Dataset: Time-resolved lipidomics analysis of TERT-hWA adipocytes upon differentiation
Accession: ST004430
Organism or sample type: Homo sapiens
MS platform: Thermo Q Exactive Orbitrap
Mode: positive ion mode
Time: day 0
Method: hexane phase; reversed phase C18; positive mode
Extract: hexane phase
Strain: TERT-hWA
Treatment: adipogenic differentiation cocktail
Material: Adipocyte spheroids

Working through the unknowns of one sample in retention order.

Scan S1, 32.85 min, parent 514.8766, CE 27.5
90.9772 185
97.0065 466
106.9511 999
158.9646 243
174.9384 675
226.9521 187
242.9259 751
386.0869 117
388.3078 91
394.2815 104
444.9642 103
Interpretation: Reads as inorganic or metal-containing ion. (p = 0.80)

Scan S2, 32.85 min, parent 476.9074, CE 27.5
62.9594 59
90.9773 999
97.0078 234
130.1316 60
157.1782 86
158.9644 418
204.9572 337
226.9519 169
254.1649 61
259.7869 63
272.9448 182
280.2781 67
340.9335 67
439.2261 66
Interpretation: Reads as inorganic or metal-containing ion. (p = 0.80)

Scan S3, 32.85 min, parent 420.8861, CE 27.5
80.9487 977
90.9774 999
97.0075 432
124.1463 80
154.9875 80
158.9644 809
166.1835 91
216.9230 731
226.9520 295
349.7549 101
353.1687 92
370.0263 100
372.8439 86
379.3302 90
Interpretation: Reads as inorganic or metal-containing ion. (p = 0.80)

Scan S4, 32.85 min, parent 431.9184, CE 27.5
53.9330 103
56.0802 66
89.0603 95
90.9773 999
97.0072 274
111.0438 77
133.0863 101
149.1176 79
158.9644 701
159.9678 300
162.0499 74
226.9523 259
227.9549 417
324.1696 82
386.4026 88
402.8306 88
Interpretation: Reads as inorganic or metal-containing ion. (p = 0.80)

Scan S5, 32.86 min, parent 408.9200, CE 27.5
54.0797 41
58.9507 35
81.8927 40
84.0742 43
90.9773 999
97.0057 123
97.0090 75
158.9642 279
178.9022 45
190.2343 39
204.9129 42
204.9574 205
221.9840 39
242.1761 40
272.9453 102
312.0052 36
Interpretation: Reads as inorganic or metal-containing ion. (p = 0.80)

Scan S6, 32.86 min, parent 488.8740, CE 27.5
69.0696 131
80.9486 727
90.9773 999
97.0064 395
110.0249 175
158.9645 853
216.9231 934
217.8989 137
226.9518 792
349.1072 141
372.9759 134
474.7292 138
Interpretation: Reads as inorganic or metal-containing ion. (p = 0.80)

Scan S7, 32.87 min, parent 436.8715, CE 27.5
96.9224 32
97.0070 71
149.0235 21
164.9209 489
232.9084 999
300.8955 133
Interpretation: Reads as inorganic or metal-containing ion. (p = 0.80)

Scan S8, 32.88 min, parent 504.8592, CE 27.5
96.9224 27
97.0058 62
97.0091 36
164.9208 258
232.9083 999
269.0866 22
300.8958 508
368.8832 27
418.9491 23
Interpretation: Reads as inorganic or metal-containing ion. (p = 0.80)

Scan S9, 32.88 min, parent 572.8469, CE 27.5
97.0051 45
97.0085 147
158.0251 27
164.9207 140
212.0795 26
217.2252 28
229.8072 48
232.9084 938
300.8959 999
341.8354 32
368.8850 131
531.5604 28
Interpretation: Reads as inorganic or metal-containing ion. (p = 0.80)

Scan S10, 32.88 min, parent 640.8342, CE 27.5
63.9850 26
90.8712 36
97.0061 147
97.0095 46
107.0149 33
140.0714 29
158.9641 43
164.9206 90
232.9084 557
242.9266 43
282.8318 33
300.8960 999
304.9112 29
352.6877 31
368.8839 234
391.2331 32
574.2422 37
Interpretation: Reads as inorganic or metal-containing ion. (p = 0.80)

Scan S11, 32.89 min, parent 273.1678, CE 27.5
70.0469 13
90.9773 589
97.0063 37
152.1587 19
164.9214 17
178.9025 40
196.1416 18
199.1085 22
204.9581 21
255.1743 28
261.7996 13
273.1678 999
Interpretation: Reads as inorganic or metal-containing ion. A better scan would help confirm this. (p = 0.78) The spectrum may be mixed.

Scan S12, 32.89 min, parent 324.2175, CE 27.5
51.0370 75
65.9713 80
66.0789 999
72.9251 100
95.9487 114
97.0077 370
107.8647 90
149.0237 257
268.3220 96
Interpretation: Ion formula C18H30NO4+; adduct and structure open. A better scan would help confirm this. Some main peaks are unassigned, so the spectrum may be mixed.

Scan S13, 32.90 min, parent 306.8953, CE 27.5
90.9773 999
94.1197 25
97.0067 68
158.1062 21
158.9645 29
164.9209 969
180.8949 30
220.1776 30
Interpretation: Reads as inorganic or metal-containing ion. (p = 0.80)

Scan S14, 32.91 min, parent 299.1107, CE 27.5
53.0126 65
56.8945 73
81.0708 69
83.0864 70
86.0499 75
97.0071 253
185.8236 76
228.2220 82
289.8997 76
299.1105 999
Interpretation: Best ion formula, uncertain: C12H20NaO7+. A better scan would help confirm this.

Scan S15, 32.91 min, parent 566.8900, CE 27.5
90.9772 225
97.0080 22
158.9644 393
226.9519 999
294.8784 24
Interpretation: Reads as inorganic or metal-containing ion. (p = 0.80)
